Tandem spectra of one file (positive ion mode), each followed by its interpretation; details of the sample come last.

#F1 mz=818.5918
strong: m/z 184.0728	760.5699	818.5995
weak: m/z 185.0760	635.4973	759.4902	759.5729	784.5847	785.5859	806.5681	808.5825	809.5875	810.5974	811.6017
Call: Best ion formula, uncertain: C48H83NO7P+. What was isolated is the M+2 isotope of that ion. Elutes at 6.6 min.

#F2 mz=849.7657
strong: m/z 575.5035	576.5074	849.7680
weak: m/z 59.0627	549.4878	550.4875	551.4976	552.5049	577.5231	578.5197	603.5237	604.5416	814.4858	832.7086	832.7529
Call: Best ion formula, uncertain: C53H102NO6+. What was isolated is the M+1 isotope of that ion. Elutes at 13.4 min.

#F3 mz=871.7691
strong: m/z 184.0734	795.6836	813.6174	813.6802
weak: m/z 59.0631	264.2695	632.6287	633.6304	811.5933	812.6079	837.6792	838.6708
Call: Best ion formula, uncertain: C51H103N2O8+. Elutes at 8.5 min.

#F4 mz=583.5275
strong: m/z 195.0372	247.2421 [C18H31+]	265.2519 [C18H33O+]	283.2630 [C18H35O2+]	371.0464	389.0677	529.4797 [C32H65O5+ loss of C4H6]	529.4998 [C36H65O2+ loss of 3 H2O]	547.5140	565.5005	565.5216 [C36H69O4+ loss of H2O]	583.5291 [precursor]
weak: m/z 97.0664	116.9696	125.0938	139.1108 [C9H15O+]	149.1309	163.1492 [C12H19+]	167.1402	181.1523	191.1781	199.1704 [C12H23O2+]	213.1814	227.1981	390.0727	511.5027	547.4954	565.0906
Call: Ion C36H71O5+, likely [M+H]+ of C36H70O5; structure open. Elutes at 5.4 min.
Possible structures for C36H70O5 [M+H]+ (probability): 0.34 12-(12-hydroxyoctadecanoyloxy)octadecanoic acid, CCCCCCC(O)CCCCCCCCCCC(=O)OC(CCCCCC)CCCCCCCCCCC(=O)O | 0.18 12-(7-hydroxyoctadecanoyloxy)octadecanoic acid, CCCCCCCCCCCC(O)CCCCCC(=O)OC(CCCCCC)CCCCCCCCCCC(=O)O | 0.08 4-(12-hydroxyoctadecanoyloxy)octadecanoic acid, CCCCCCCCCCCCCCC(CCC(=O)O)OC(=O)CCCCCCCCCCC(O)CCCCCC | 0.40 other

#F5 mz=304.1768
strong: m/z 113.0599 [C6H9O2+]	304.1750 [precursor]
weak: m/z 69.0358	111.1199	286.2207	287.1496 [C14H23O6+ loss of NH3]
Call: Likely C=C(C)C(=O)OCCOCCOCCOC(=O)C(=C)C (C14H22O6, [M+NH4]+). Likely class: Carboxylic acids and derivatives. Elutes at 4.1 min.
Possible structures for C14H22O6 [M+NH4]+ (probability): 0.79 C=C(C)C(=O)OCCOCCOCCOC(=O)C(=C)C | 0.21 other

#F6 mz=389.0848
strong: m/z 116.9682 [C3FNOS+•]	195.0361	371.0544 [C18H11F2N3O2S+•]
weak: m/z 134.9786
Call: Likely CCOc1ccc2nc(NC(=O)c3ccc4nc(C(F)F)[nH]c4c3)sc2c1 (C18H14F2N4O2S, [M+H]+). Elutes at 16.6 min.
Possible structures for C18H14F2N4O2S [M+H]+ (probability): 0.74 CCOc1ccc2nc(NC(=O)c3ccc4nc(C(F)F)[nH]c4c3)sc2c1 | 0.26 other

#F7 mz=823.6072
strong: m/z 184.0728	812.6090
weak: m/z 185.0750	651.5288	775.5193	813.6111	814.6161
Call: Best ion formula, uncertain: C45H89KN2O6P+. This ion alone may not settle the call. Elutes at 7.2 min.

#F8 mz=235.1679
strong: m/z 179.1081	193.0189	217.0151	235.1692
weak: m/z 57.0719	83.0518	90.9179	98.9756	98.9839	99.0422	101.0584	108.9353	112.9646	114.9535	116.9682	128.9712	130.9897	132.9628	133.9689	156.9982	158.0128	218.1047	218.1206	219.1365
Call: Best ion formula, uncertain: C15H23O2+. A better scan would help confirm this. Elutes at 11.1 min.

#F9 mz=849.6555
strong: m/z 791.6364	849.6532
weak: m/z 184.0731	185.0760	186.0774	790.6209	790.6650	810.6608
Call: Likely the lipid PC O-42:6 (C50H90NO7P, [M+H]+). What was isolated is the M+1 isotope of that ion. Elutes at 7.8 min.

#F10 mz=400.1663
strong: m/z 221.1064	352.2006	400.1658
weak: m/z 136.9399	137.9429	178.0641	218.9418	219.9449	247.1229	255.0764	269.0753	300.9457	301.9496	316.9190	317.9277
Call: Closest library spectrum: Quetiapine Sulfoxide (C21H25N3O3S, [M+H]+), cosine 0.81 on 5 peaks; too weak to name it. Tentative formulas, best first: C21H26N3O3S+, score 0.12. Elutes at 0.4 min.

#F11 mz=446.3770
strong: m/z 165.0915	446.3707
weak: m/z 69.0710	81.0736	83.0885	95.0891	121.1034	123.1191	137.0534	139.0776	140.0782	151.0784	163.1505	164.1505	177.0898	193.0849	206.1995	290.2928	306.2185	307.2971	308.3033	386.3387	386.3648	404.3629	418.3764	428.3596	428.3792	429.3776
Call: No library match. No formula scored well. Small ions: 69.0710 C5H9+. Elutes at 6.0 min.

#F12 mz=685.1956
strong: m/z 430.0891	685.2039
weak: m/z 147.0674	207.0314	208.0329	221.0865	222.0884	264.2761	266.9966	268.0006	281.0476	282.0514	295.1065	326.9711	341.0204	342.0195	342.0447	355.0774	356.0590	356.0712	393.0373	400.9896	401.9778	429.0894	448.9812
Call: Likely siloxane background ion. Elutes at 8.2 min.

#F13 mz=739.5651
strong: m/z 556.5054 [C35H67NNaO2+]	680.4963 [C37H72NNaO6P+ loss of C3H9N]	739.5675 [precursor]
weak: m/z 184.0781	598.4877	678.3133	703.5534
Call: Likely the lipid SM 35:1;O2 (C40H81N2O6P, [M+Na]+). Elutes at 6.3 min.

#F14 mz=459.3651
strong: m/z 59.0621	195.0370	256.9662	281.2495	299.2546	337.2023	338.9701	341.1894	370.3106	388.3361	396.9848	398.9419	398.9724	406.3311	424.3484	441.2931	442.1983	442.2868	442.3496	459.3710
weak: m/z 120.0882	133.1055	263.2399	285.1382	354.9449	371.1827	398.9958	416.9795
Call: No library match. No formula scored well. Elutes at 0.8 min.

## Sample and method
Sample origin: Homo sapiens
Sample: method: positive mode QTOF; clinical group: bipolar disorder (type I); material: fasted plasma
Dataset: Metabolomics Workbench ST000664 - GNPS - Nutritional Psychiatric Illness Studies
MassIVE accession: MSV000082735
